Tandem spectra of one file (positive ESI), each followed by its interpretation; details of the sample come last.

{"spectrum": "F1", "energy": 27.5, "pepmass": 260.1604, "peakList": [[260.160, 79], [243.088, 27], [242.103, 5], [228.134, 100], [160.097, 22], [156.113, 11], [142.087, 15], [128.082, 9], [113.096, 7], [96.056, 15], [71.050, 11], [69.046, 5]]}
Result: Tentative composition C11H22N3O4+.
Peak formulas, by exact mass: 260.160 = C11H22N3O4+ precursor; 228.134 = C10H18N3O3+ loss of CH4O; 160.097 = C7H14NO3+; 156.113 = C7H14N3O+; 142.087 = C7H12NO2+; 128.082 = C5H10N3O+; 113.096 = C7H13O+; 96.056 = C4H6N3+; 71.050 = C4H7O+; 69.046 = C3H5N2+

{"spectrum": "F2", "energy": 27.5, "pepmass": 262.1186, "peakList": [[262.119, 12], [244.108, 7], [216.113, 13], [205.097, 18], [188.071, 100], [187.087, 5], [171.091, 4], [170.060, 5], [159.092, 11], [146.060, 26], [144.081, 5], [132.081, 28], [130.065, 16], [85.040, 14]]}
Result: Tentatively Glycyl-tryptophan, NCC(=O)NC(Cc1c[nH]c2ccccc12)C(=O)O or a related isomer (C13H15N3O3, [M+H]+). Class: Carboxylic acids and derivatives.
Possible structures for C13H15N3O3 [M+H]+ (probability): Glycyl-tryptophan, NCC(=O)NC(Cc1c[nH]c2ccccc12)C(=O)O 0.68; none of these 0.32
Peak formulas, by exact mass: 262.119 = C13H16N3O3+ precursor; 244.108 = C13H14N3O2+ loss of H2O; 216.113 = C12H14N3O+ loss of CH2O2; 205.097 = C11H13N2O2+ loss of C2H3NO; 188.071 = C11H10NO2+ loss of C2H6N2O; 187.087 = C11H11N2O+ loss of C2H5NO2; 171.091 = C11H11N2+ loss of C2H5NO3; 170.060 = C11H8NO+ loss of C2H8N2O2; 159.092 = C10H11N2+; 146.060 = C9H8NO+; 144.081 = C10H10N+; 132.081 = C9H10N+; 130.065 = C9H8N+; 85.040 = C3H5N2O+

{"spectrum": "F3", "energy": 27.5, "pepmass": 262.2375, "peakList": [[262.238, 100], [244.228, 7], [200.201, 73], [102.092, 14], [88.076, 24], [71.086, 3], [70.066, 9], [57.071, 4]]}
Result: Likely 2-[2-(2-hydroxyethoxy)ethyl-octylamino]ethanol, CCCCCCCCN(CCO)CCOCCO (C14H31NO3, [M+H]+). Class: Organonitrogen compounds.
Possible structures for C14H31NO3 [M+H]+ (probability): 2-[2-(2-hydroxyethoxy)ethyl-octylamino]ethanol, CCCCCCCCN(CCO)CCOCCO 0.70; none of these 0.30
Peak formulas, by exact mass: 262.238 = C14H32NO3+ precursor; 244.228 = C14H30NO2+ loss of H2O; 200.201 = C12H26NO+ (piece *CCN(CCO)CCCCCCCC); 102.092 = C5H12NO+; 88.076 = C4H10NO+; 71.086 = C5H11+ (piece *CCCCC); 70.066 = C4H8N+; 57.071 = C4H9+ (piece *CCCC)

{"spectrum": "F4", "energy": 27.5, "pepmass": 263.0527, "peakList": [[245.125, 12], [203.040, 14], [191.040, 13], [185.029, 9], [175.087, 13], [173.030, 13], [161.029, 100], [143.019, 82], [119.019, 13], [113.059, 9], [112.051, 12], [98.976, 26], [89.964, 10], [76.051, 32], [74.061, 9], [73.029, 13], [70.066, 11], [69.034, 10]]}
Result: Small ions: 69.034 C4H5O+.

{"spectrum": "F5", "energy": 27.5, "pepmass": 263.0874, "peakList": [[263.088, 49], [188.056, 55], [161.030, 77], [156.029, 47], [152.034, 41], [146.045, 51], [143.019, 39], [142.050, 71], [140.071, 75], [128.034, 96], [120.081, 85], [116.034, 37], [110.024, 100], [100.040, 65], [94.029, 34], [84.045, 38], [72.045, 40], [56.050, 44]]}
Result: Likely formula C9H14N2O7 ([M+H]+, ion C9H15N2O7+). Class: Carboxylic acids and derivatives.
Peak formulas, by exact mass: 263.088 = C9H15N2O7+ precursor; 188.056 = C7H10NO5+ loss of C2H5NO2; 156.029 = C6H6NO4+; 152.034 = C7H6NO3+; 146.045 = C5H8NO4+; 143.019 = C2H7O7+; 142.050 = C6H8NO3+; 140.071 = C7H10NO2+; 128.034 = C5H6NO3+; 120.081 = C8H10N+; 116.034 = C4H6NO3+; 110.024 = C5H4NO2+; 100.040 = C4H6NO2+; 94.029 = C5H4NO+; 84.045 = C4H6NO+; 72.045 = C3H6NO+; 56.050 = C3H6N+

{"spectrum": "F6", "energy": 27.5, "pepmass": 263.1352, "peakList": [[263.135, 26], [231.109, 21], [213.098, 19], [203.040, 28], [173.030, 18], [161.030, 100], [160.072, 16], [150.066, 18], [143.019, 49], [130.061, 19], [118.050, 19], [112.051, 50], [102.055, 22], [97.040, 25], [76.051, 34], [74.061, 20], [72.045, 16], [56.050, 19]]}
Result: Neutral losses: CH4O to 231.109. Small ions: 118.050 C4H8NO3+, 112.051 C4H6N3O+, 102.055 C4H8NO2+, 97.040 C4H5N2O+.

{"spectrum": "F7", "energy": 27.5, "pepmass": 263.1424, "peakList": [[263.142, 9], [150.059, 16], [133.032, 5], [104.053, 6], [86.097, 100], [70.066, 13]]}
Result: Likely formula C11H22N2O3S ([M+H]+, ion C11H23N2O3S+). Class: Carboxylic acids and derivatives.
Possible structures for C11H22N2O3S [M+H]+ (probability): Leu-met, CSCCC(NC(=O)C(N)CC(C)C)C(=O)O 0.17; H-Ile-Met-OH, CCC(C)C(N)C(=O)NC(CCSC)C(=O)O 0.07; none of these 0.76
Peak formulas, by exact mass: 263.142 = C11H23N2O3S+ precursor; 150.059 = C5H12NO2S+; 133.032 = C5H9O2S+; 104.053 = C4H10NS+; 86.097 = C5H12N+; 70.066 = C4H8N+

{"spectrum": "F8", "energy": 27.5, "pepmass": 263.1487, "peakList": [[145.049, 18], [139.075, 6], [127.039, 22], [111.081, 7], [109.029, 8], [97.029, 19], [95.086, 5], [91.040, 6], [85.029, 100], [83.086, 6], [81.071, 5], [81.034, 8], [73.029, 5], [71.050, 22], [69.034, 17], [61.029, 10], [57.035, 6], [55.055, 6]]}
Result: Likely formula C12H22O6 ([M+H]+, ion C12H23O6+).
Peak formulas, by exact mass: 145.049 = C6H9O4+; 139.075 = C8H11O2+; 127.039 = C6H7O3+; 111.081 = C7H11O+; 109.029 = C6H5O2+; 97.029 = C5H5O2+; 95.086 = C7H11+; 91.040 = C3H7O3+; 85.029 = C4H5O2+; 83.086 = C6H11+; 81.071 = C6H9+; 81.034 = C5H5O+; 73.029 = C3H5O2+; 71.050 = C4H7O+; 69.034 = C4H5O+; 61.029 = C2H5O2+; 57.035 = C3H5O+; 55.055 = C4H7+

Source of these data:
Source given for the study: Astragalus membranaceus
MS platform: Q Exactive
Study: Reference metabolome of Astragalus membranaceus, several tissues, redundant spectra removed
